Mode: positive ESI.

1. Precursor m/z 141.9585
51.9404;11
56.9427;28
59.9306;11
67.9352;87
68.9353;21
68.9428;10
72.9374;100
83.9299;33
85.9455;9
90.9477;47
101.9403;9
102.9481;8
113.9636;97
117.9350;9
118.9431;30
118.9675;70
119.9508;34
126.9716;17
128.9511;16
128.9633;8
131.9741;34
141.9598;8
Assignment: Likely inorganic or metal-containing ion. Confidence 0.80. Observed at 0.0 min.

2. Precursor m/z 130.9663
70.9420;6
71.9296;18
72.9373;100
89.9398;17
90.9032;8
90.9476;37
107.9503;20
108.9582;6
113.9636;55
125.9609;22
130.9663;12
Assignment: Likely inorganic or metal-containing ion. Confidence 0.80. Observed at 0.0 min.

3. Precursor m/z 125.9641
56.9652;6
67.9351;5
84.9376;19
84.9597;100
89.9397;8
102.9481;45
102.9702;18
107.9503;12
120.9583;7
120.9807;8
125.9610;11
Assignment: Likely inorganic or metal-containing ion. Confidence 0.80. Observed at 0.1 min.

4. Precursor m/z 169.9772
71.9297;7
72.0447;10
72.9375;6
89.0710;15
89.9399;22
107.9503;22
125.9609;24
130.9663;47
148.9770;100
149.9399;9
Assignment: Likely inorganic or metal-containing ion. Confidence 0.80. Observed at 0.1 min.

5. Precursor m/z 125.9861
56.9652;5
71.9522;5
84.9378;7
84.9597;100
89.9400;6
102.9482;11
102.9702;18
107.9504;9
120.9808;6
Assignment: Likely inorganic or metal-containing ion. Confidence 0.80. Observed at 0.1 min.

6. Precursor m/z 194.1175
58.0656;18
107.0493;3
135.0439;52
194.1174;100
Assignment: [M]+ of C11H16NO2; best candidate, uncertain: (4-carboxyphenyl)methyl-trimethylazanium, C[N+](C)(C)Cc1ccc(C(=O)O)cc1. Confidence 0.58. Observed at 0.1 min.
Assigned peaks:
  m/z 194.1174 C11H16NO2+ precursor
  m/z 135.0439 C8H7O2+ (C3H9N lost)
  m/z 107.0493 C7H7O+ (C4H9NO lost)
  m/z 58.0656 C3H8N+
Possible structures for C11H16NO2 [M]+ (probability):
  58% (4-carboxyphenyl)methyl-trimethylazanium, C[N+](C)(C)Cc1ccc(C(=O)O)cc1
  6% (3-carboxyphenyl)methyl-trimethylazanium, C[N+](C)(C)Cc1cccc(C(=O)O)c1
  36% not listed

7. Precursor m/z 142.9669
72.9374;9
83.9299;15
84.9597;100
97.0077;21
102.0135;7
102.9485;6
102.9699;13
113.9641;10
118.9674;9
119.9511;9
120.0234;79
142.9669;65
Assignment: Likely inorganic or metal-containing ion. Confidence 0.80. Observed at 0.1 min.

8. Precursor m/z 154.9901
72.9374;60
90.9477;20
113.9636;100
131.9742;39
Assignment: Likely inorganic or metal-containing ion. Confidence 0.80. Observed at 0.1 min.

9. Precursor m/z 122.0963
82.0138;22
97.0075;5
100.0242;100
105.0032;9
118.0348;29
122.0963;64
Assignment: Best ion formula, uncertain: C8H12N+. Much of the strong signal is not assigned to this ion. Observed at 0.2 min.

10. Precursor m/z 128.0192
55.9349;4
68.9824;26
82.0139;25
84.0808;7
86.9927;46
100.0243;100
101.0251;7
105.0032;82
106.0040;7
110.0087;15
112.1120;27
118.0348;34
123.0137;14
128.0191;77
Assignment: Likely magnesium adduct ion: MgC3H6NO3+. Confidence 0.73. Observed at 0.2 min.

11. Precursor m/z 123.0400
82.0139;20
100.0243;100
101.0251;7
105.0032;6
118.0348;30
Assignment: Likely magnesium adduct ion: MgC4H7N2O+. Confidence 0.89. Observed at 0.2 min.

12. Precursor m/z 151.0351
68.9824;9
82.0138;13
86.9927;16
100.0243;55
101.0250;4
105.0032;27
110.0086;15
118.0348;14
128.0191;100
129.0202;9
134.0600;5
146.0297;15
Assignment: Likely magnesium adduct ion: MgC5H7N2O2+. Confidence 0.79. Observed at 0.2 min.

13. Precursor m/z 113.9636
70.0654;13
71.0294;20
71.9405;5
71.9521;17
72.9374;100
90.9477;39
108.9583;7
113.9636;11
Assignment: Likely iron adduct ion: FeC2H4NO+. Confidence 0.97. Observed at 0.2 min.

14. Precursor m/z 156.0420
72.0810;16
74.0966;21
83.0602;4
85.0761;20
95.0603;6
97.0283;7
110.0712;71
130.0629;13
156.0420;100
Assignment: Likely inorganic or metal-containing ion. A better scan would help confirm this. Confidence 0.78. Observed at 0.2 min.

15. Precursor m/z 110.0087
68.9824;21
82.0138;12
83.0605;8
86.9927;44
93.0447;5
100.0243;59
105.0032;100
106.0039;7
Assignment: Likely magnesium adduct ion: MgC3H4NO2+. Confidence 0.96. Observed at 0.2 min.

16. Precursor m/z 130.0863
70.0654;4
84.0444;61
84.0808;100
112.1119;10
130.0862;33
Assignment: [M+H]+ of C6H11NO2; best candidate, uncertain: Pipecolic acid, O=C(O)C1CCCCN1. Confidence 0.70. Observed at 0.2 min.
Assigned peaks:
  m/z 130.0862 C6H12NO2+ precursor
  m/z 84.0808 C5H10N+ (CH2O2 lost)
  m/z 84.0444 C4H6NO+ (C2H6O lost)
  m/z 70.0654 C4H8N+ (C2H4O2 lost)
Possible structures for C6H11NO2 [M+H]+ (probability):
  70% Pipecolic acid, O=C(O)C1CCCCN1
  30% not listed

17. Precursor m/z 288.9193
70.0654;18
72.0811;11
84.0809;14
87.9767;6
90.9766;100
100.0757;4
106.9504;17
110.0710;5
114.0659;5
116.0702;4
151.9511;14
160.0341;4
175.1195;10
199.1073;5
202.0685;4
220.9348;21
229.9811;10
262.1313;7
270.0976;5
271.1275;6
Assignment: Likely inorganic or metal-containing ion. A better scan would help confirm this. Confidence 0.78. Observed at 0.3 min.

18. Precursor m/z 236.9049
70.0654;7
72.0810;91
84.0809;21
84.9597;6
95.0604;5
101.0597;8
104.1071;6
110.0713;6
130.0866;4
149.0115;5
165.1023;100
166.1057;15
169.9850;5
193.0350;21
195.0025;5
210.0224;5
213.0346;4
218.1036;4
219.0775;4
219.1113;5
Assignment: No annotation. Observed at 0.3 min.

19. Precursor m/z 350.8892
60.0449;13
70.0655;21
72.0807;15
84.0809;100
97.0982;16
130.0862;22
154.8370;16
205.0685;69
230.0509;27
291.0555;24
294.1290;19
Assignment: By mass alone: 130.0862 C6H12NO2+, 84.0809 C5H10N+, 72.0807 C4H10N+, 70.0655 C4H8N+, 60.0449 C2H6NO+. Often a marker: 84.0809 (lysine or pipecolate immonium), 70.0655 (proline immonium); isomers are possible. Observed at 0.3 min.

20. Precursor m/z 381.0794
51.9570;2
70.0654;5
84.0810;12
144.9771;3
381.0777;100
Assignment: Likely inorganic or metal-containing ion. A better scan would help confirm this. Confidence 0.78. Observed at 0.3 min.

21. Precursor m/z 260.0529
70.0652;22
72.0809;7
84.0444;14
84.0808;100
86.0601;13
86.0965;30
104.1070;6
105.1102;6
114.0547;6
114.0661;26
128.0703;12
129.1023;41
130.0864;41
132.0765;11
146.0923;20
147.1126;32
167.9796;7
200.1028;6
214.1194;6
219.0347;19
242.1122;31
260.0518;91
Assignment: Best ion formula, uncertain: C11H11NNaO5+. Another ion of the same compound would help confirm this. Observed at 0.3 min.

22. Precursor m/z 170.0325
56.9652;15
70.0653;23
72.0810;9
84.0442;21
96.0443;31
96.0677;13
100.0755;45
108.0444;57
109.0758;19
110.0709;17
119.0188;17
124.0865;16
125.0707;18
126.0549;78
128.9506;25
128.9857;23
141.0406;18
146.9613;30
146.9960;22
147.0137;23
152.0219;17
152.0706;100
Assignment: Neutral losses: H2O to 152.0219. By mass alone: 96.0443 C5H6NO+. Observed at 0.3 min.

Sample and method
Organism: Rattus
Mass spectrometer: Q Exactive
Preparation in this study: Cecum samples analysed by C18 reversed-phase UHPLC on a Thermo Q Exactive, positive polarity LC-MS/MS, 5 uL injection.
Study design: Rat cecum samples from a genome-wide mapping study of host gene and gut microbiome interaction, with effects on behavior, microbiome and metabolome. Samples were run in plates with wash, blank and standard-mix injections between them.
Material: cecum
Method: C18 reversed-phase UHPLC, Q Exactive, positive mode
Dataset: SEED - Rat Cecum
